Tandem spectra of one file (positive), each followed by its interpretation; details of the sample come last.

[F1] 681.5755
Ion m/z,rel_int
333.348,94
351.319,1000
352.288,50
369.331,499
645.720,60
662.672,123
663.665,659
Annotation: Composition C40H77N2O6+; not identified further. A better scan would help confirm this. Some main peaks are unassigned, so the spectrum may be mixed. RT 19.3 min.

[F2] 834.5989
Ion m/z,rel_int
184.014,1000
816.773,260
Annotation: Best ion formula, uncertain: C48H85NO8P+. A better scan would help confirm this. (p = 0.70). RT 19.6 min.

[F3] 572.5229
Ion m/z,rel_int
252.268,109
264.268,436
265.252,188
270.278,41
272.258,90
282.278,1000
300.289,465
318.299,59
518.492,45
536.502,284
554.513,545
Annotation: Losses from the precursor: H2O to 554.513, 2 H2O to 536.502. Tentatively the lipid Cer 34:0;O4 (C34H69NO5, [M+H]+). (p = 0.56). RT 19.3 min.

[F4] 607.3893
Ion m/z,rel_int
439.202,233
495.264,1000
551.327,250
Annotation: Losses from the precursor: C4H8 to 551.327. Fragment formulas: 551.327 C34H48O4P+, 495.264 C30H40O4P+. Likely formula C38H55O4P ([M+H]+, ion C38H56O4P+). Class: Organic phosphoric acids and derivatives. (p = 0.88). RT 19.4 min.
Structure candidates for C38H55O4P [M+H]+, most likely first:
CC(C)(C)c1ccc(OP(=O)(Oc2ccc(C(C)(C)C)cc2C(C)(C)C)Oc2ccc(C(C)(C)C)cc2C(C)(C)C)cc1 (in silico): 16%
(2-tert-butylphenyl) bis(2,4-ditert-butylphenyl) phosphate, CC(C)(C)c1ccc(OP(=O)(Oc2ccccc2C(C)(C)C)Oc2ccc(C(C)(C)C)cc2C(C)(C)C)c(C(C)(C)C)c1: 4%
none of these: 80%

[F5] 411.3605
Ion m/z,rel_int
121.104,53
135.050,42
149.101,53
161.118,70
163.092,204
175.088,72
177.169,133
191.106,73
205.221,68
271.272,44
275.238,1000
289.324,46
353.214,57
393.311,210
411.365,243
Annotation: Best ion formula, uncertain: C29H47O+. A better scan would help confirm this. RT 19.8 min.

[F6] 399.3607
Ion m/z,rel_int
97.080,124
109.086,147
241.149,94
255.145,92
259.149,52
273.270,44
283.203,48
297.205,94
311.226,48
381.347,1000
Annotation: Best ion formula, uncertain: C28H47O+. RT 19.5 min.

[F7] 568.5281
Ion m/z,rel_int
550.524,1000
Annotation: Composition C35H70NO4+; not identified further. RT 19.8 min.

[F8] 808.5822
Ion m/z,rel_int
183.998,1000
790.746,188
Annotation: Best ion formula, uncertain: C46H83NO8P+. Some main peaks are unassigned, so the spectrum may be mixed. RT 19.5 min.

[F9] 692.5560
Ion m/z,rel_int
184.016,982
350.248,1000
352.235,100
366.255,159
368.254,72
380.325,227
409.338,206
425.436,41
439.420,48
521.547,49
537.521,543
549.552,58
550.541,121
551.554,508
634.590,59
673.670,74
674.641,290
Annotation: Best ion formula, uncertain: C38H79NO7P+. A better scan would help confirm this. RT 19.5 min.

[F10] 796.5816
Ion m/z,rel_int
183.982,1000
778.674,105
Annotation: Best ion formula, uncertain: C45H83NO8P+. Some main peaks are unassigned, so the spectrum may be mixed. RT 19.8 min.

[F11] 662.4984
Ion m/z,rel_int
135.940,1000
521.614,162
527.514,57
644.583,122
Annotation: Likely inorganic or metal-containing ion. A better scan would help confirm this. (p = 0.78). RT 19.8 min.

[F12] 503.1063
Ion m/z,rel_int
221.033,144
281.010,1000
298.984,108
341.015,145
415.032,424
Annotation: Likely siloxane background ion. A better scan would help confirm this. (p = 0.93). RT 19.2 min.

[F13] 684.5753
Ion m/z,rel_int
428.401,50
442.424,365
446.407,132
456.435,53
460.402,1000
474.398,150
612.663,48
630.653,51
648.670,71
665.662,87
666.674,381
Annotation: Composition C40H78NO7+; not identified further. A better scan would help confirm this. RT 19.7 min.

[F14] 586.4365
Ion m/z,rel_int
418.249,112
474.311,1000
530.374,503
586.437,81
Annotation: Losses from the precursor: C4H8 to 530.374. Ranked ion formulas (unconfirmed): C36H61NO3P+ 0.13. RT 19.2 min.

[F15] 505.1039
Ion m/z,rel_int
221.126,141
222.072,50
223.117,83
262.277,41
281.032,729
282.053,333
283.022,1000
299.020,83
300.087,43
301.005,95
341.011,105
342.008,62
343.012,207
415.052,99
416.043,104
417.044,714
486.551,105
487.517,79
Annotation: Likely siloxane background ion. A better scan would help confirm this. (p = 0.93). RT 19.2 min.

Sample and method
Source given for the study: soil microbial community
MS platform: LTQ Orbitrap Velos Pro
Run details: method: LC-MS/MS positive mode, reversed-phase lipidomics; time: 0 min after wet-up; treatment: dry soil, no rewetting; material: arid grassland soil
Project: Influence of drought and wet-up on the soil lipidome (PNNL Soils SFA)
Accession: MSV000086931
